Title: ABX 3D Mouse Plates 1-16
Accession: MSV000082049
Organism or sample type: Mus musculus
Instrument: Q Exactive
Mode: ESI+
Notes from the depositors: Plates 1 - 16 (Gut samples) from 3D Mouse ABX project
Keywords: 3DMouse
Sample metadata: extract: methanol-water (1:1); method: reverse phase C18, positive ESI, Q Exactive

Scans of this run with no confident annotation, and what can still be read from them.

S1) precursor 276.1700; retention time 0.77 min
83.061 79 (C4H7N2+); 84.081 100 (C5H10N+); 86.097 37 (C5H12N+); 100.076 33 (C5H10NO+); 120.081 92 (C8H10N+); 129.102 81 (C6H13N2O+); 136.076 39 (C8H10NO+); 258.146 38; 259.145 85 (C15H19N2O2+ (loss of NH3)); 276.171 53 (precursor)
What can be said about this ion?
Ion formula probably C15H22N3O2+. This scan alone may not settle the call. Confidence 0.66.

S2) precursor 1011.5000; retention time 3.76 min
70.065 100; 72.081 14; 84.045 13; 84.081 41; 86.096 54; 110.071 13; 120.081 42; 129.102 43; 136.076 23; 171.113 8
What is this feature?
Low-mass fragments fit 171.113 C8H15N2O2+, 136.076 C8H10NO+, 129.102 C6H13N2O+, 120.081 C8H10N+, 110.071 C5H8N3+, 86.096 C5H12N+, 84.081 C5H10N+, 84.045 C4H6NO+, 72.081 C4H10N+, 70.065 C4H8N+. Commonly read as 136.076 (tyrosine immonium), 120.081 (phenylalanine immonium), 86.096 (leucine or isoleucine immonium), though other structures fit.

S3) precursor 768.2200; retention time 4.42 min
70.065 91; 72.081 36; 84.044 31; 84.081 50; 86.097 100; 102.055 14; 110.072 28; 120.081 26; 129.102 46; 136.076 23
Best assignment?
Low-mass fragments fit 136.076 C8H10NO+, 129.102 C6H13N2O+, 120.081 C8H10N+, 102.055 C4H8NO2+, 86.097 C5H12N+, 84.081 C5H10N+, 84.044 C4H6NO+, 72.081 C4H10N+, 70.065 C4H8N+. Commonly read as 136.076 (tyrosine immonium), 120.081 (phenylalanine immonium), 86.097 (leucine or isoleucine immonium), though other structures fit.
